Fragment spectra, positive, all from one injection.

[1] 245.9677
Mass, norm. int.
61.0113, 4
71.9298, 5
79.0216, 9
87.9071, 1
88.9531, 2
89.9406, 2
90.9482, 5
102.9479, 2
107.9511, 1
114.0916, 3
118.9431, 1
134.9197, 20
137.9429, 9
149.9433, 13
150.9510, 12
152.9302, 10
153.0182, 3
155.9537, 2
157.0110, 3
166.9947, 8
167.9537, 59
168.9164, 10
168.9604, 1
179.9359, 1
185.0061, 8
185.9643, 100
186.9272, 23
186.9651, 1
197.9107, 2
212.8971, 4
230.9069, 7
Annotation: Likely inorganic or metal-containing ion. (p = 0.80). Eluted at 66 s.

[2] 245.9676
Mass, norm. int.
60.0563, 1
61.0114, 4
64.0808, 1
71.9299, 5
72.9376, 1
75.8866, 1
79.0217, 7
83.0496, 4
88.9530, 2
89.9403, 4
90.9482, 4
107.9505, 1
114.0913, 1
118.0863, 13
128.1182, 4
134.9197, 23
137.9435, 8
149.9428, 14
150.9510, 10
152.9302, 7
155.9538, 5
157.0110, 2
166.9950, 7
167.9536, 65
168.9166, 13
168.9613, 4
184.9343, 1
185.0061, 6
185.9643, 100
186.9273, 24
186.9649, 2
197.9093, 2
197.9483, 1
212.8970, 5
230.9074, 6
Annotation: Likely inorganic or metal-containing ion. (p = 0.80). Eluted at 70 s.

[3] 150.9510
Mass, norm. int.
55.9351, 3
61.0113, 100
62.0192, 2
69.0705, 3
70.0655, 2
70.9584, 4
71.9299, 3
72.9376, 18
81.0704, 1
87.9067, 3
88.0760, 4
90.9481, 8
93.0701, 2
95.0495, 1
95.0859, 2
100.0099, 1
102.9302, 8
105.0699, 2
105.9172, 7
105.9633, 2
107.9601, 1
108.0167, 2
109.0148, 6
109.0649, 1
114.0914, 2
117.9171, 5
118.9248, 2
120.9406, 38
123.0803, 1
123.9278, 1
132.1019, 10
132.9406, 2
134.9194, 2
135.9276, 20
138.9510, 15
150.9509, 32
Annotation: Likely inorganic or metal-containing ion. (p = 0.80). Eluted at 66 s.

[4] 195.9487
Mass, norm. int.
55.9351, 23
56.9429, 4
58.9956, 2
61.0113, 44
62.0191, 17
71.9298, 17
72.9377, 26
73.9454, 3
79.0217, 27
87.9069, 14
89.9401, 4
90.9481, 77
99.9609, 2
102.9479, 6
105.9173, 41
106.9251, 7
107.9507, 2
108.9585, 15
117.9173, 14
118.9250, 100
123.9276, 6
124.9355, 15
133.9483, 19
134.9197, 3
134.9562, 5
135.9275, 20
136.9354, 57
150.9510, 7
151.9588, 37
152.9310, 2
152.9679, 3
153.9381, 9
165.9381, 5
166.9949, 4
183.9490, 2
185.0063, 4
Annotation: Likely inorganic or metal-containing ion. (p = 0.80). Eluted at 69 s.

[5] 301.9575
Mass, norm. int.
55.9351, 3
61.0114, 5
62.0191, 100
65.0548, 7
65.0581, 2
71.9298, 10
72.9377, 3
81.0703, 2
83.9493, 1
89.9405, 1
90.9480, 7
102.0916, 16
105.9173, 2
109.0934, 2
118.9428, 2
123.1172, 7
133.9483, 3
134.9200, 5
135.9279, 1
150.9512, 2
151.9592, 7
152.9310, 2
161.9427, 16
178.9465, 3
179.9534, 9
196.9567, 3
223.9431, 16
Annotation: Likely inorganic or metal-containing ion. (p = 0.80). Eluted at 68 s.

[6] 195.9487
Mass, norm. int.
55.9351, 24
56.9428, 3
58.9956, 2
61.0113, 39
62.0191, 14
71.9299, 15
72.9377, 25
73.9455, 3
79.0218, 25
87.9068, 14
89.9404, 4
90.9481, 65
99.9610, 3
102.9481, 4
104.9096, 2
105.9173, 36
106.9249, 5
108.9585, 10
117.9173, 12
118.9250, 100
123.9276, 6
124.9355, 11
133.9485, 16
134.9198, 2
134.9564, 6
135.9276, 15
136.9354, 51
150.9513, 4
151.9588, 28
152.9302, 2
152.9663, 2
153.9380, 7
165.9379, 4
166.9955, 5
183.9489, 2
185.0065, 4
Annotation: Likely inorganic or metal-containing ion. (p = 0.80). Eluted at 65 s.

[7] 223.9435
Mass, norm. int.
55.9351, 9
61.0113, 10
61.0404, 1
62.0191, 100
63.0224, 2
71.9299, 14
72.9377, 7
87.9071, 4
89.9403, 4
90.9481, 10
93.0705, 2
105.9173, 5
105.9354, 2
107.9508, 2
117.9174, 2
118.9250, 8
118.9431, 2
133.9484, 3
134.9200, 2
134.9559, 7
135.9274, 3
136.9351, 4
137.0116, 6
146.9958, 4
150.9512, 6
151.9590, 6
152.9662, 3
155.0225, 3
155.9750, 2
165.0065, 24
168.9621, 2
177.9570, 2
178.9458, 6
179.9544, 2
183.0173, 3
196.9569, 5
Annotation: Likely inorganic or metal-containing ion. (p = 0.80). Eluted at 66 s.

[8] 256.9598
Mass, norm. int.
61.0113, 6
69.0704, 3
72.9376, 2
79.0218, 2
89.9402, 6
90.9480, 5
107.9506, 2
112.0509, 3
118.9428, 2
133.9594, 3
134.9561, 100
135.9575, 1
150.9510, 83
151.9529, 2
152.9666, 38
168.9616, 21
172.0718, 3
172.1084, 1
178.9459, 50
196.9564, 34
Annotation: Likely inorganic or metal-containing ion. (p = 0.80). Eluted at 68 s.

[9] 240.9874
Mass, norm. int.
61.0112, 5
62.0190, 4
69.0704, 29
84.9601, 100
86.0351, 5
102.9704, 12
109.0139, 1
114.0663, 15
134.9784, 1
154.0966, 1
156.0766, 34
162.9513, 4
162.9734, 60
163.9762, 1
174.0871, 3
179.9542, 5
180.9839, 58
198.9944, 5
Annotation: Likely inorganic or metal-containing ion. (p = 0.80). Eluted at 69 s.

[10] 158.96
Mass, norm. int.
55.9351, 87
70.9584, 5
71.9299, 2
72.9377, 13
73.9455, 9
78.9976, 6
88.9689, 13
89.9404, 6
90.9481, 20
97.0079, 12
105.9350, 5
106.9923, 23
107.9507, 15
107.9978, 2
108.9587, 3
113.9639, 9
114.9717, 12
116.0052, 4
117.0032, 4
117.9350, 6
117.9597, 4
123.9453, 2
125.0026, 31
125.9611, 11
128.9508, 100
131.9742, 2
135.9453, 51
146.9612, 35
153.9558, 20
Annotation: Likely inorganic or metal-containing ion. (p = 0.80). Eluted at 67 s.

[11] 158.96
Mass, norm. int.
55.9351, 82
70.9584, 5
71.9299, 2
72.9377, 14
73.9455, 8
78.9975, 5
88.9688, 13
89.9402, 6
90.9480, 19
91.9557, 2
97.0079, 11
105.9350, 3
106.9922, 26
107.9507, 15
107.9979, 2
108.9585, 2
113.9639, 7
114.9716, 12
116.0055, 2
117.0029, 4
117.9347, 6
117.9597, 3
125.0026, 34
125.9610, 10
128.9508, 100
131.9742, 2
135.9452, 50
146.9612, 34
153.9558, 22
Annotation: Likely inorganic or metal-containing ion. (p = 0.80). Eluted at 70 s.

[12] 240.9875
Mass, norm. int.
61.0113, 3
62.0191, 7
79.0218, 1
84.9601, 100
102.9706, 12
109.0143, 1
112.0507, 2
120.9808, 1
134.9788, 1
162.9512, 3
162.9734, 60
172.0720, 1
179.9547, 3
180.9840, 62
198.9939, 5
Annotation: Likely inorganic or metal-containing ion. (p = 0.80). Eluted at 66 s.

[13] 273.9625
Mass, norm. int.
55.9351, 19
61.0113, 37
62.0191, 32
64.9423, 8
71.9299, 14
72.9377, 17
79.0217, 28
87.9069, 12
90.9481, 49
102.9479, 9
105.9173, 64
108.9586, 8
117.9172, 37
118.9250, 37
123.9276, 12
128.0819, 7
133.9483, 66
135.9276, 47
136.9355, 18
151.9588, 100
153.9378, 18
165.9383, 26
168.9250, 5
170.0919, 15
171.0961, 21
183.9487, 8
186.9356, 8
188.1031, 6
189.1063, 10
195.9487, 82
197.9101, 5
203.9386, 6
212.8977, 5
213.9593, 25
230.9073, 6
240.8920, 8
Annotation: Likely inorganic or metal-containing ion. (p = 0.80). Eluted at 65 s.

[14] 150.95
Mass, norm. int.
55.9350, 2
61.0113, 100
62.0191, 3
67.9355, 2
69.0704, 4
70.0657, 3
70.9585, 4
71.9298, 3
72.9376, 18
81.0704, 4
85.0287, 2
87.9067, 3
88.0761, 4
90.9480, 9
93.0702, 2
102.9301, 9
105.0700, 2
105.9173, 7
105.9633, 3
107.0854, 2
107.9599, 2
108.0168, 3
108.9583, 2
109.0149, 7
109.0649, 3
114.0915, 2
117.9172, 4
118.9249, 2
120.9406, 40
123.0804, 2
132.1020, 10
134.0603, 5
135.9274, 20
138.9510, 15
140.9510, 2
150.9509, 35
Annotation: Likely inorganic or metal-containing ion. This scan alone may not settle the call. (p = 0.78). Eluted at 69 s.

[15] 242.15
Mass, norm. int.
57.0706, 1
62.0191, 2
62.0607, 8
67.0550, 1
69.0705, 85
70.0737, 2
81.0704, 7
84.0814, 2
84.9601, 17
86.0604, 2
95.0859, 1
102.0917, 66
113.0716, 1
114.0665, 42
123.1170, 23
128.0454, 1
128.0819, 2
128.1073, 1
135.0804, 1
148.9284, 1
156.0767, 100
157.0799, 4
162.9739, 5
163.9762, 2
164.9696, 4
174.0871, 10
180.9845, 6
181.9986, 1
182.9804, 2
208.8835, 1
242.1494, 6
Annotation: Small ions: 174.0871 C6H12N3O3+, 156.0767 C6H10N3O2+, 123.1170 C9H15+, 114.0665 C4H8N3O+, 102.0917 C5H12NO+, 81.0704 C6H9+, 69.0705 C5H9+. Eluted at 69 s.

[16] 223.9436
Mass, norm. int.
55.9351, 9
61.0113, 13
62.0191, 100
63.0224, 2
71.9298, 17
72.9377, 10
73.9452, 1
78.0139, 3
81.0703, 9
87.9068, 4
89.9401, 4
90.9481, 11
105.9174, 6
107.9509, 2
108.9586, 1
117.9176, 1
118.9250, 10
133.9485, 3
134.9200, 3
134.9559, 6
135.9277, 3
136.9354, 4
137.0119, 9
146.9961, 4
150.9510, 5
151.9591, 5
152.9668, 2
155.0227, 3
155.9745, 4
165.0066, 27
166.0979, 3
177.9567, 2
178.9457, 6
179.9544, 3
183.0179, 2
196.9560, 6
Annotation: Likely inorganic or metal-containing ion. (p = 0.80). Eluted at 69 s.

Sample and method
Species: Euphorbiaceae
MS platform: Q-Exactive Plus
Preparation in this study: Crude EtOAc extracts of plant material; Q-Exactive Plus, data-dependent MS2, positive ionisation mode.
Material: plant crude extract
Setting: New Caledonia
Extract: ethyl acetate
Method: Q-Exactive Plus, ddMS2, positive mode
Study: New Caledonian Euphorbiaceae part1
Tags: euphorbiaceae, new-caledonia
